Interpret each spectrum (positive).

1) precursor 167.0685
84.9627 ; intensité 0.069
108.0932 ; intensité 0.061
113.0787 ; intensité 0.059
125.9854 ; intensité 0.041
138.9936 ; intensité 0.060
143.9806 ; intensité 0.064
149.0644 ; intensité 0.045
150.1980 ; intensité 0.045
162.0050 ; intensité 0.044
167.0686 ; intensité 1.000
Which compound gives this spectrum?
Tentative composition C5H7N6O+. This scan alone may not settle the call. Retention time: 48 s.

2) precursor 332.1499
105.0364 ; intensité 0.104
140.0728 ; intensité 0.028
149.0602 ; intensité 1.000 <C9H9O2+>
150.0606 ; intensité 0.160
157.0863 ; intensité 0.054 <C8H13O3+>
197.0812 ; intensité 0.033
220.0547 ; intensité 0.030
254.0482 ; intensité 0.028
269.0422 ; intensité 0.028
315.1257 ; intensité 0.080 <C18H19O5+>
What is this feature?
Likely formula C18H18O5 ([M+NH4]+, ion C18H22NO5+). This scan alone may not settle the call. Retention time: 49 s.
Candidates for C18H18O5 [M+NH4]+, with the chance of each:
  Diethylene glycol dibenzoate, O=C(OCCOCCOC(=O)c1ccccc1)c1ccccc1 (32%)
  none of these (68%)

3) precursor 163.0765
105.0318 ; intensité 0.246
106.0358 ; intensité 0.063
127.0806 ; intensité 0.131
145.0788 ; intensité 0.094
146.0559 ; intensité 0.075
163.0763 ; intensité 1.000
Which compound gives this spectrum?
Tentative composition C10H11O2+. This scan alone may not settle the call. Retention time: 49 s.

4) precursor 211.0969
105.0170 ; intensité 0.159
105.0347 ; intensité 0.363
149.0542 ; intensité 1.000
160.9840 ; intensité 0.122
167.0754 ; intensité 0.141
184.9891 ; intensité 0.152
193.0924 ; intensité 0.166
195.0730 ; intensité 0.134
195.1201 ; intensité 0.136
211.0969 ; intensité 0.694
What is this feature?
Ion formula C11H15O4+; adduct and structure open. This scan alone may not settle the call. Much of the strong signal is not assigned to this ion. Retention time: 52 s.

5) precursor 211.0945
81.0665 ; intensité 0.092
105.0334 ; intensité 0.299 <C7H5O+ benzoyl>
149.0031 ; intensité 0.074
149.0597 ; intensité 1.000 <C9H9O2+ (piece *CCOC(=O)c1ccccc1)>
149.9641 ; intensité 0.073
175.1251 ; intensité 0.076
194.0768 ; intensité 0.099
195.1207 ; intensité 0.331
201.0410 ; intensité 0.091
211.0965 ; intensité 0.407 <C11H15O4+ (precursor)>
Which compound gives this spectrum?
Likely 2-(2-Hydroxyethoxy)ethyl benzoate, O=C(OCCOCCO)c1ccccc1 (C11H14O4, [M+H]+). Likely class: Benzene and substituted derivatives. This scan alone may not settle the call. Retention time: 54 s.
Candidates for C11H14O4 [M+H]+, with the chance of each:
  2-(2-Hydroxyethoxy)ethyl benzoate, O=C(OCCOCCO)c1ccccc1 (74%)
  none of these (26%)

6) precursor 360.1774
105.0355 ; intensité 0.137
158.0966 ; intensité 0.050 <C11H12N+>
163.0171 ; intensité 0.062
163.0768 ; intensité 1.000 <C10H11O2+>
164.0751 ; intensité 0.189
179.0523 ; intensité 0.050
207.0633 ; intensité 0.046 <C11H11O4+>
212.9823 ; intensité 0.032
221.0906 ; intensité 0.034
265.0602 ; intensité 0.032
Best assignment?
Tentatively Di(propylene glycol) dibenzoate, CC(COCC(C)OC(=O)c1ccccc1)OC(=O)c1ccccc1 or a related isomer (C20H22O5, [M+NH4]+). Retention time: 56 s.
Candidates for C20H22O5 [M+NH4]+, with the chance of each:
  Di(propylene glycol) dibenzoate, CC(COCC(C)OC(=O)c1ccccc1)OC(=O)c1ccccc1 (48%)
  none of these (52%)

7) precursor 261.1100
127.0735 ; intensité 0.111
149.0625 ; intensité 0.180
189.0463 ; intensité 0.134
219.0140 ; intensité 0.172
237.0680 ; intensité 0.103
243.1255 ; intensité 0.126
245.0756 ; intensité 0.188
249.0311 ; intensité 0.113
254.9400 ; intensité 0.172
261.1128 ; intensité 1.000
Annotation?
Tentative composition C15H17O4+. This scan alone may not settle the call. Much of the strong signal is not assigned to this ion. Retention time: 56 s.

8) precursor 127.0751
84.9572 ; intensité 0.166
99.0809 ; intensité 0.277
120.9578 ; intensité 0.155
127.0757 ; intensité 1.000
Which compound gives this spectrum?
Likely formula C7H10O2 ([M+H]+, ion C7H11O2+). Retention time: 58 s.

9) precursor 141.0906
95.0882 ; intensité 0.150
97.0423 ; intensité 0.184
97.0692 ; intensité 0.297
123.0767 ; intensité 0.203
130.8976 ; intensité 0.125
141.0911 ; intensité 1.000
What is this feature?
Likely formula C8H12O2 ([M+H]+, ion C8H13O2+). Retention time: 62 s.

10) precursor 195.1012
105.0358 ; intensité 0.151
121.1004 ; intensité 0.257 <C9H13+>
176.9853 ; intensité 0.073
195.1012 ; intensité 1.000 <C11H15O3+ (precursor)>
What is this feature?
Tentative composition C11H15O3+. Retention time: 63 s.
Candidates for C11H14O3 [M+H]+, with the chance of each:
  formyl bicyclo[3.2.2]non-8-ene-6-carboxylate, O=COC(=O)C1CC2C=CC1CCC2 (15%)
  2,6-dimethyl-4-oxatricyclo[5.2.1.02,6]decane-3,5-dione, CC12C(=O)OC(=O)C1(C)C1CCC2C1 (4%)
  4-oxatricyclo[5.3.2.02,6]dodecane-3,5-dione, O=C1OC(=O)C2C3CCCC(CC3)C12 (4%)
  none of these (77%)

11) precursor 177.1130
88.0424 ; intensité 0.212
95.0785 ; intensité 0.097
97.0630 ; intensité 0.129
120.9805 ; intensité 0.124
123.0856 ; intensité 0.134
141.0901 ; intensité 1.000 <C8H13O2+>
142.0988 ; intensité 0.137
159.1000 ; intensité 0.134 <C8H15O3+>
177.1109 ; intensité 0.296 <C8H17O4+ (precursor)>
Annotation?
Likely formula C8H16O4 ([M+H]+, ion C8H17O4+). This scan alone may not settle the call. Retention time: 64 s.

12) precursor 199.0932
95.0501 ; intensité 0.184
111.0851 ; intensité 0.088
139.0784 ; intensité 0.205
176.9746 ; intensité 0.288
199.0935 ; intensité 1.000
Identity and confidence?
Tentative composition C8H16NaO4+. Another ion of the same compound would help confirm this. Retention time: 65 s.

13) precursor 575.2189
188.9853 ; intensité 0.103
233.0869 ; intensité 0.154
261.1122 ; intensité 0.234
275.1749 ; intensité 0.077
337.1053 ; intensité 0.404
365.0250 ; intensité 0.091 <C17H10NaO8+>
365.0850 ; intensité 0.141
365.1373 ; intensité 1.000
366.1357 ; intensité 0.159
424.9747 ; intensité 0.076
What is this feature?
Likely formula C31H36O9 ([M+Na]+, ion C31H36NaO9+). This scan alone may not settle the call. Retention time: 67 s.

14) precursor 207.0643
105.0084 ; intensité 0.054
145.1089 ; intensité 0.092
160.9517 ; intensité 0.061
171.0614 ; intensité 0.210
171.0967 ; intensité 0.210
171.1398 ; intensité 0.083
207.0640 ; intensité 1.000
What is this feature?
Tentative composition C9H12NaO4+. This scan alone may not settle the call. Retention time: 73 s.

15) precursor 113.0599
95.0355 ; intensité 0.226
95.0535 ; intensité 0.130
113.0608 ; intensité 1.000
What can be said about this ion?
Ion formula C6H9O2+; adduct and structure open. This scan alone may not settle the call. Retention time: 74 s.

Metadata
Species: Homo sapiens
Acquired on: maXis
Material: skin swab
Method: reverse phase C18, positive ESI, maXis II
Treatment: decomposition of donor body outdoors
Clinical group: deceased
Extract: 80% methanol
Study: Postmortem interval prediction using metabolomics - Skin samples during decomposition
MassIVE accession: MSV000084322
